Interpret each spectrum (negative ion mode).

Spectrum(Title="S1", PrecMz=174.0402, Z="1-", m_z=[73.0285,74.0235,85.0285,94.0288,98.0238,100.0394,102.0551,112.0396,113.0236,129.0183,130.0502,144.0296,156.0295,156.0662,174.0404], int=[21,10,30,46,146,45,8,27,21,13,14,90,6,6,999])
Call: Mass differences fit CH2O to 144.0296, C2H2O3 to 100.0394. No formula scored well. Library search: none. Eluted at 10.6 min.

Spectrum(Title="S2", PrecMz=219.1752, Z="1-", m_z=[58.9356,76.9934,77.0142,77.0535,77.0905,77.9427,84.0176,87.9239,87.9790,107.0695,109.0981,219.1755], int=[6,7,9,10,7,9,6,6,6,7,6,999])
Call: Tentative composition C15H23O-. A better scan would help confirm this. Eluted at 10.7 min.

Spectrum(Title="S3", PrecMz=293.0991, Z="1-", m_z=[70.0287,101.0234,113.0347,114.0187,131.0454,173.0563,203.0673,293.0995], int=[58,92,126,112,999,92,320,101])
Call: Mass differences fit C6H10O5 to 131.0454, C6H12O6 to 113.0347. Low-mass fragments fit 173.0563 C6H9N2O4-. Candidate ion formulas, none certain: C11H13N6O4- (score 0.08, explains 100%). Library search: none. Eluted at 11.1 min.

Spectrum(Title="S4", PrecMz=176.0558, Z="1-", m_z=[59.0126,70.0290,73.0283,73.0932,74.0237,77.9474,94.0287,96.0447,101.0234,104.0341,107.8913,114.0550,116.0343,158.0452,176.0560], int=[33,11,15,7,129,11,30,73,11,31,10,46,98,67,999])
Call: Mass differences fit H2O to 158.0452, C2H4O2 to 116.0343. Low-mass fragments fit 70.0290 C3H4NO-. No formula scored well. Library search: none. Eluted at 11.2 min.

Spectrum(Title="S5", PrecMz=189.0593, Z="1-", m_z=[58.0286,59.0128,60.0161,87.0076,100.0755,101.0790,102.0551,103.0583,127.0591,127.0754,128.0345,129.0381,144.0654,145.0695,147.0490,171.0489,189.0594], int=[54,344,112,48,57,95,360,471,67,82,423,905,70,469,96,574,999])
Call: Mass differences fit H2O to 171.0489, CO2 to 145.0695, C2H4O2 to 129.0381, C3H2O3 to 103.0583. Candidate ion formulas, none certain: C8H13O3S- (score 0.80, explains 48%). The first would be C8H14O3S as [M-H]-. If C8H13O3S-: main product ions: 171.0489 C8H11O2S-, 147.0490 C6H11O2S-, 145.0695 C7H13OS-, 129.0381 C6H9OS-, 127.0591 C7H11S-, 103.0583 C5H11S-. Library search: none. Eluted at 11.2 min.

Spectrum(Title="S6", PrecMz=385.1352, Z="1-", m_z=[57.0334,59.0128,71.0126,72.9918,73.0283,84.0399,85.0284,89.0233,101.0234,131.0342,161.0450,185.0454,203.0558,221.0667,277.0928,300.3260,367.1250,385.1359], int=[7,49,29,24,7,6,62,6,9,40,18,7,22,166,7,18,103,999], ann=["","","","","","","","","","","C6H9O5-","C8H9O5-","C8H11O6-","C8H13O7-","C11H17O8-","","C14H23O11-","precursor"])
Call: Tentative composition C14H25O12-. Eluted at 11.5 min.

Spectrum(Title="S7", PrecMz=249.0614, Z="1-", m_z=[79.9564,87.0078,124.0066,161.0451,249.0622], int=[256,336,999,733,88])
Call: Composition C9H13O8-; not identified further. Much of the strong signal is not assigned to this ion. Eluted at 11.5 min.

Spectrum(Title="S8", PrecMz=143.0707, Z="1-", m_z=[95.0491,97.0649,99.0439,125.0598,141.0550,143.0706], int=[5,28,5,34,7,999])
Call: Mass differences fit H2O to 125.0598, CH2O2 to 97.0649. No formula scored well. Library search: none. Eluted at 11.8 min.

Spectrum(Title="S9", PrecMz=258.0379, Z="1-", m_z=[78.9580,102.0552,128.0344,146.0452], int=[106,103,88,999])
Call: Candidate ion formulas, none certain: C6H13NO8P- (score 0.14, explains 48%). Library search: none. Eluted at 11.8 min.

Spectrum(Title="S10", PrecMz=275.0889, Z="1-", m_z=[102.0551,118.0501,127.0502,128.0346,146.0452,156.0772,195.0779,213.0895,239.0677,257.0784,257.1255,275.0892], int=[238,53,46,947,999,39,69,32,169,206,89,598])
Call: Mass differences fit H2O to 257.0784, 2 H2O to 239.0677, C5H7NO3 to 146.0452. No formula scored well. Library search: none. Eluted at 14.0 min.

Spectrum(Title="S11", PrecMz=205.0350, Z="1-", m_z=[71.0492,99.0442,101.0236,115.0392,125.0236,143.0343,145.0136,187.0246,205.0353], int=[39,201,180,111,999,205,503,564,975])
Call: Tentative composition C7H9O7-. The call may need more than this one scan. Eluted at 15.1 min.

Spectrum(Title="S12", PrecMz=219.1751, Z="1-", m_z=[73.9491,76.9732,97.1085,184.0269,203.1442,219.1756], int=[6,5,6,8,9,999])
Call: Tentative composition C15H23O-. Eluted at 27.7 min.

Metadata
Source: Homo sapiens
Instrument: Thermo Q Exactive HF hybrid Orbitrap
Preparation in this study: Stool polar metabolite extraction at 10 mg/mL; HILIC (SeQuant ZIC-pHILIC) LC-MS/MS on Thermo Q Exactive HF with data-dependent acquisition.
Time: infancy
Material: feces
Clinical group: peanut allergic
This injection: chromatography: HILIC; SeQuant ZIC-pHILIC (150 x 2.1 mm,5um); allergic infant: Allergic infant
Project: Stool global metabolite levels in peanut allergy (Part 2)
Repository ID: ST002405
